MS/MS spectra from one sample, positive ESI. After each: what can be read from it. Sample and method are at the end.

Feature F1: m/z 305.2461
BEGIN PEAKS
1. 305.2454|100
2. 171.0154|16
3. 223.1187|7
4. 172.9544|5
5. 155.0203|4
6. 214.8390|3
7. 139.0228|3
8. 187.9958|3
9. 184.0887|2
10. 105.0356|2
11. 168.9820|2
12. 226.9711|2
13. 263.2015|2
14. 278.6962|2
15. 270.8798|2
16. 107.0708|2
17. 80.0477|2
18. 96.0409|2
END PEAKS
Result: Best ion formula, uncertain: C18H34NaO2+. Another ion of the same compound would help confirm this. Retention 6.7 min.

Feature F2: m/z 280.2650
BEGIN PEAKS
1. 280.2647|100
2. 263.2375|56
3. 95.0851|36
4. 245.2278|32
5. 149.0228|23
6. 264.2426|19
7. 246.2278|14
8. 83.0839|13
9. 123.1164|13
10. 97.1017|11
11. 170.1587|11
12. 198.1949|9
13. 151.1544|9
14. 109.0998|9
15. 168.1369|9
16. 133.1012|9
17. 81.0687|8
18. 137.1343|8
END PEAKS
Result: Best ion formula, uncertain: C18H34NO+. (p = 0.87). Retention 6.7 min.
Peaks:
81.0687 C6H9+
95.0851 C7H11+
97.1017 C7H13+
123.1164 C9H15+
133.1012 C10H13+
245.2278 C18H29+ loss of H2O + NH3
263.2375 C18H31O+ loss of NH3
280.2647 precursor

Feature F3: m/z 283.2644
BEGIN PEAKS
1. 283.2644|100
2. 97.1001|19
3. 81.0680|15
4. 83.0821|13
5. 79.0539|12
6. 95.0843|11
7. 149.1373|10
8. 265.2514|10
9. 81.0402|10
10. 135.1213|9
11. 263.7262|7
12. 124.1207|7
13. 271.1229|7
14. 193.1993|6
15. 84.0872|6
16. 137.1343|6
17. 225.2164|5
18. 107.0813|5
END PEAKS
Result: Tentatively the lipid FA 18:1 (C18H34O2, [M+H]+). Retention 6.7 min.

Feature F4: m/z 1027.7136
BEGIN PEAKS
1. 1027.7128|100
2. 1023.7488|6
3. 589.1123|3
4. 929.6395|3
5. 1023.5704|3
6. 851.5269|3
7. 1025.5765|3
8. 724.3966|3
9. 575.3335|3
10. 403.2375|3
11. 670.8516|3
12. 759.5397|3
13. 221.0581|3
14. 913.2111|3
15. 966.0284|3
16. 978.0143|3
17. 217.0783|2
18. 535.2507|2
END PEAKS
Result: Best ion formula, uncertain: C51H104NaO18+. Another ion of the same compound would help confirm this. Retention 6.7 min.

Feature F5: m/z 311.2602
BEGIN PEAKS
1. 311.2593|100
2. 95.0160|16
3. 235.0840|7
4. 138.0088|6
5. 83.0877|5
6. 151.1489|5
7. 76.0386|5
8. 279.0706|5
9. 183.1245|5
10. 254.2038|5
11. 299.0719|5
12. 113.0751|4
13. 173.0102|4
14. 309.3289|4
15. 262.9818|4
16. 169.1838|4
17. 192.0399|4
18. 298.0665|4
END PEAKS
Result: Best ion formula, uncertain: C19H35O3+. A better scan would help confirm this. Retention 6.7 min.

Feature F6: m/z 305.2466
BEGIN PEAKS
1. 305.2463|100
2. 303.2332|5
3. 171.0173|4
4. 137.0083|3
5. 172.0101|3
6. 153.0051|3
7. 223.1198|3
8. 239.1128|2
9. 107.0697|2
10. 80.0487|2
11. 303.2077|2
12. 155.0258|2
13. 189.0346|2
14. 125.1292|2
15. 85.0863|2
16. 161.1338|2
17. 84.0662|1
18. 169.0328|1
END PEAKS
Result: Composition C18H34NaO2+; not identified further. Another ion of the same compound would help confirm this. Retention 6.7 min.

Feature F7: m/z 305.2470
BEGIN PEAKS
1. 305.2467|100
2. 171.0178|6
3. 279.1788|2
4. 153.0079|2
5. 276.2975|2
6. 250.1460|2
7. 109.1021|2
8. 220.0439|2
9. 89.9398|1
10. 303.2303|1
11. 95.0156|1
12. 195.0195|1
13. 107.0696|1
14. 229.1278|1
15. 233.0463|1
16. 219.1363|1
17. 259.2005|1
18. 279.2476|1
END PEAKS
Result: Composition C18H34NaO2+; not identified further. Another ion of the same compound would help confirm this. Retention 6.7 min.

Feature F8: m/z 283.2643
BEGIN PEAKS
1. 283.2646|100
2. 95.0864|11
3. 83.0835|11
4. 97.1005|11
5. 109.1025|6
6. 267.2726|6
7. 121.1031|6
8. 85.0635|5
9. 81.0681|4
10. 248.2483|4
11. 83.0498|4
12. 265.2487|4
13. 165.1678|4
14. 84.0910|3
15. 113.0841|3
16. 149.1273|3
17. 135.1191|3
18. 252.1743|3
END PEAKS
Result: Composition C18H35O2+; not identified further. Retention 6.7 min.

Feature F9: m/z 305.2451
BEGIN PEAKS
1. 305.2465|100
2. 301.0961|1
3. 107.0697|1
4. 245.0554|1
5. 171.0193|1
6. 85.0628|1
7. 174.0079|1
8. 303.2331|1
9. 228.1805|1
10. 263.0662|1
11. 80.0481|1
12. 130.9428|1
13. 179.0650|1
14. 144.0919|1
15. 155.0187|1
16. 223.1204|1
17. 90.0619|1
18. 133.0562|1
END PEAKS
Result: Composition C18H34NaO2+; not identified further. Another ion of the same compound would help confirm this. Retention 6.7 min.

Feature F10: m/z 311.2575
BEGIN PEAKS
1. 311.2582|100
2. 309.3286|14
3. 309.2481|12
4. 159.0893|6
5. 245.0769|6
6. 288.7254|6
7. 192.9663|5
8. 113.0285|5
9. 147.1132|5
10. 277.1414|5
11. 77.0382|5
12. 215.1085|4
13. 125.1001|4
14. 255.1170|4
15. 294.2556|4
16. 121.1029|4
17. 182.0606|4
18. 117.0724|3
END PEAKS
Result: Composition C19H35O3+; not identified further. A better scan would help confirm this. Retention 6.8 min.

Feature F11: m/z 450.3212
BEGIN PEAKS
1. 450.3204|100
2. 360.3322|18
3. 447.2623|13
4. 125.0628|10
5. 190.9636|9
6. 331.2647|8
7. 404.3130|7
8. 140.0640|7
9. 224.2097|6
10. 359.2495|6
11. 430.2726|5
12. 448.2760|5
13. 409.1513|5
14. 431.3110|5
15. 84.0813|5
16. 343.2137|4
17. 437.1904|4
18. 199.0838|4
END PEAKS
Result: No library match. No confident formula. Fragments with one fitting formula: 84.0813 C5H10N+. Commonly read as 84.0813 (lysine or pipecolate immonium), though other structures fit. Retention 6.8 min.

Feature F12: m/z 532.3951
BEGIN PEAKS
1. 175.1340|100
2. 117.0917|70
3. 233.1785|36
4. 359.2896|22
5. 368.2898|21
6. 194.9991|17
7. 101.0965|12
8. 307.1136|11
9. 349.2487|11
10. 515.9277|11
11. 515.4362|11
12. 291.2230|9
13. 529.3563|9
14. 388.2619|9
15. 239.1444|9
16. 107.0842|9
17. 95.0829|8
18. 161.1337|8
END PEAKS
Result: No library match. No confident formula. Fragments with one fitting formula: 161.1337 C12H17+. Retention 6.9 min.

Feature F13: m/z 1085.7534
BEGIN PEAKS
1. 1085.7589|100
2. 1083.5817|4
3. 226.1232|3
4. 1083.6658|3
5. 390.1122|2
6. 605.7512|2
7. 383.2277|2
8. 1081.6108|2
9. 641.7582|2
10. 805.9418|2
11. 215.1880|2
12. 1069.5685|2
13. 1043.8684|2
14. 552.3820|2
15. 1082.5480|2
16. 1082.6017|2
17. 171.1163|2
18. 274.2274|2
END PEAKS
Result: Composition C54H110NaO19+; not identified further. Another ion of the same compound would help confirm this. Retention 6.9 min.

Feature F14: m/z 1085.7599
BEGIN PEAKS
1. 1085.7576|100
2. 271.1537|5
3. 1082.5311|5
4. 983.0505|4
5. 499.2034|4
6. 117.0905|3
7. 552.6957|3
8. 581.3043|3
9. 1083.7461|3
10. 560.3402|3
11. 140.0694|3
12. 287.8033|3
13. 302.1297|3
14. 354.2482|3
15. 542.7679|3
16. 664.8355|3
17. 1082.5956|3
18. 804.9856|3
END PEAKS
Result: Best ion formula, uncertain: C54H110NaO19+. Another ion of the same compound would help confirm this. Retention 6.9 min.

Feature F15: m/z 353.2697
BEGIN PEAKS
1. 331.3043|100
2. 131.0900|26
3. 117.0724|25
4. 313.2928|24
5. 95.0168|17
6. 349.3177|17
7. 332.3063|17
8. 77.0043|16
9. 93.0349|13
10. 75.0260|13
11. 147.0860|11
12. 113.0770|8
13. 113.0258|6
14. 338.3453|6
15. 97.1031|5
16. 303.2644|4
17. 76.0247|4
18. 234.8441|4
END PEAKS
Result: Best ion formula, uncertain: C21H37O4+. A better scan would help confirm this. Much of the strong signal is not assigned to this ion. Retention 7.0 min.

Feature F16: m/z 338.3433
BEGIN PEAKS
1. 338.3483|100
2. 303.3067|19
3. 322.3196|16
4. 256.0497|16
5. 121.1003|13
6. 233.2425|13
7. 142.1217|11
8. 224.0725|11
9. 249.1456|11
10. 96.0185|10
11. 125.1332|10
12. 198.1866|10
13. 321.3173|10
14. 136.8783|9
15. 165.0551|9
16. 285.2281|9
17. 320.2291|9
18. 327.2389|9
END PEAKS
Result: Best ion formula, uncertain: C22H44NO+. Retention 7.0 min.

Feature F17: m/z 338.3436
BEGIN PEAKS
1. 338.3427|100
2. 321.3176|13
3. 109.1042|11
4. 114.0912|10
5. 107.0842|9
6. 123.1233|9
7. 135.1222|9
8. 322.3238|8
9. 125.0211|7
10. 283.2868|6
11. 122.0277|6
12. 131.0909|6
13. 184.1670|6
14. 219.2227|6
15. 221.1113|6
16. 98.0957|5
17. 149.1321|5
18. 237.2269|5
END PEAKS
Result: Best ion formula, uncertain: C22H44NO+. Retention 7.0 min.

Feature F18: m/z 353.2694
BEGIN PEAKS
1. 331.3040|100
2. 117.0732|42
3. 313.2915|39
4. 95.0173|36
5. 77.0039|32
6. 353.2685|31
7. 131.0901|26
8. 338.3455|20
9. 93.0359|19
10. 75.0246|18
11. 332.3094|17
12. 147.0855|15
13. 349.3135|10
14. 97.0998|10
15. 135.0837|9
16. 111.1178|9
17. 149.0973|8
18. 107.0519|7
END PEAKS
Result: Best ion formula, uncertain: C21H37O4+. A better scan would help confirm this. Much of the strong signal is not assigned to this ion. Retention 7.0 min.

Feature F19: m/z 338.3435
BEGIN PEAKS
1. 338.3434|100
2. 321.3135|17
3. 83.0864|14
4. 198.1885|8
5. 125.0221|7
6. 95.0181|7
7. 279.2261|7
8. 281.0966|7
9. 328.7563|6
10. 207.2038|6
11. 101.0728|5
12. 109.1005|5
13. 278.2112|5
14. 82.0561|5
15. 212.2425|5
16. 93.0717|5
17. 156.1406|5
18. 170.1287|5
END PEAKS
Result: Best ion formula, uncertain: C22H44NO+. Retention 7.0 min.

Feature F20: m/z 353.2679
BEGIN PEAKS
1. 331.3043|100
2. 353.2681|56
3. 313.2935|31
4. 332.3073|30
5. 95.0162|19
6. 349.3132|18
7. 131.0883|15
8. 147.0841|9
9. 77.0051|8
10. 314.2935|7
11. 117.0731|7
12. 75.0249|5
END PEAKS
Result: Best ion formula, uncertain: C21H37O4+. A better scan would help confirm this. Much of the strong signal is not assigned to this ion. Retention 7.1 min.

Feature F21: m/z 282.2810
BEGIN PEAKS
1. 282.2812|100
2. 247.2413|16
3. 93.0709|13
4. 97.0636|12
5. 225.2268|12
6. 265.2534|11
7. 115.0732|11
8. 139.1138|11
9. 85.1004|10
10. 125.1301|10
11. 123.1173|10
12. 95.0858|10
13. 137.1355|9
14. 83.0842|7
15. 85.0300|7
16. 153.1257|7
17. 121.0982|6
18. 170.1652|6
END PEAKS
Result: Best ion formula, uncertain: C18H36NO+. Retention 7.1 min.

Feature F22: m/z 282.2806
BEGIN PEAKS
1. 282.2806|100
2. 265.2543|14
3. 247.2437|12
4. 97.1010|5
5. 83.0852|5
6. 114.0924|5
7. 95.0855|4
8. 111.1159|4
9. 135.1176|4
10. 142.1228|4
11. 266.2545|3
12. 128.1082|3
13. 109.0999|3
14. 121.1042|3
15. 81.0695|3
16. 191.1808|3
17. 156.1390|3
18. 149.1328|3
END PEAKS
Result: Tentatively the lipid FA 18:1 amide (C18H35NO, [M+H]+). (p = 0.55). Retention 7.1 min.
Peaks:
81.0695 C6H9+
83.0852 C6H11+
95.0855 C7H11+
97.1010 C7H13+
109.0999 C8H13+
111.1159 C8H15+
114.0924 C6H12NO+
128.1082 C7H14NO+
135.1176 C10H15+
142.1228 C8H16NO+
149.1328 C11H17+
156.1390 C9H18NO+
247.2437 C18H31+ loss of H2O + NH3
265.2543 C18H33O+ loss of NH3
282.2806 precursor

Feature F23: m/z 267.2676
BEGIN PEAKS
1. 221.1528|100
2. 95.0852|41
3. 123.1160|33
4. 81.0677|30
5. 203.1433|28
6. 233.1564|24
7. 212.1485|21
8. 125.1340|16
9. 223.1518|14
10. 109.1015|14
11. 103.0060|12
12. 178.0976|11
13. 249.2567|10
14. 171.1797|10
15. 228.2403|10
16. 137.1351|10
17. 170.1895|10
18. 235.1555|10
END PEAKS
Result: Best ion formula, uncertain: C18H35O+. Much of the strong signal is not assigned to this ion. Retention 7.1 min.

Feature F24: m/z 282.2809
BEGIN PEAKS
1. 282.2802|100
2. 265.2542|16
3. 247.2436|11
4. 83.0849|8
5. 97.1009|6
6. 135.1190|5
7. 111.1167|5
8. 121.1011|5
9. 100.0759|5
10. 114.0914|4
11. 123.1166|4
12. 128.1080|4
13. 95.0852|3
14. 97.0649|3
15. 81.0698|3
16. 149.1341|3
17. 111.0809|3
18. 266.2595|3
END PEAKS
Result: Tentatively the lipid FA 18:1 amide (C18H35NO, [M+H]+). (p = 0.55). Retention 7.1 min.
Peaks:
81.0698 C6H9+
83.0849 C6H11+
95.0852 C7H11+
97.0649 C6H9O+
97.1009 C7H13+
100.0759 C5H10NO+
111.0809 C7H11O+
111.1167 C8H15+
114.0914 C6H12NO+
121.1011 C9H13+
123.1166 C9H15+
128.1080 C7H14NO+
247.2436 C18H31+ loss of H2O + NH3
265.2542 C18H33O+ loss of NH3
282.2802 precursor

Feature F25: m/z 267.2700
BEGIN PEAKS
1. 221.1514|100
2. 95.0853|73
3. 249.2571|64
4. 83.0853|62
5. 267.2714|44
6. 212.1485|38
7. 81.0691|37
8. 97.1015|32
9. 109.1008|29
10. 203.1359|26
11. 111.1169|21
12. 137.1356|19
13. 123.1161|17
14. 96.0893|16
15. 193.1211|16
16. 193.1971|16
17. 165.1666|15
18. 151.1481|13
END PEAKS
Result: Composition C18H35O+; not identified further. (p = 1.00). Retention 7.1 min.
Peaks:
81.0691 C6H9+
83.0853 C6H11+
95.0853 C7H11+
97.1015 C7H13+
109.1008 C8H13+
111.1169 C8H15+
123.1161 C9H15+
151.1481 C11H19+
249.2571 C18H33+ loss of H2O
267.2714 precursor

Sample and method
Acquired on: impact
Method: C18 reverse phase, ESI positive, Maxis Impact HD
Run type: blank
Study: Malawi Legume Study
